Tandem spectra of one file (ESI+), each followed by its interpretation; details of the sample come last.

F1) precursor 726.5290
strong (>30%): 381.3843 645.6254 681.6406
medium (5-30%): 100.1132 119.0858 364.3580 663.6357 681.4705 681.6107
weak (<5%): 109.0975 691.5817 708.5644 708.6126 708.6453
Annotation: Fragments with one fitting formula: 119.0858 C9H11+, 100.1132 C6H14N+. Observed at 614 s.

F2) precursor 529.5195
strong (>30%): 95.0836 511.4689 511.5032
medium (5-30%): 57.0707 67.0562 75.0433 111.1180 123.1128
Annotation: Fragments with one fitting formula: 111.1180 C8H15+, 75.0433 C3H7O2+, 57.0707 C4H9+. Observed at 622 s.

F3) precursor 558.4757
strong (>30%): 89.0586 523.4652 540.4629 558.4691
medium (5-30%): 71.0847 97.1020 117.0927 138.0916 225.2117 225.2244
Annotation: Losses from the precursor: H2O to 540.4629. Fragments with one fitting formula: 97.1020 C7H13+, 89.0586 C4H9O2+, 71.0847 C5H11+. Observed at 622 s.

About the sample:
Source given for the study: unidentified soil organisms
MS platform: TripleTOF 5600
Material: soil
Method: positive mode, TripleTOF 5600
Project: Nitrogen deposition soil samples
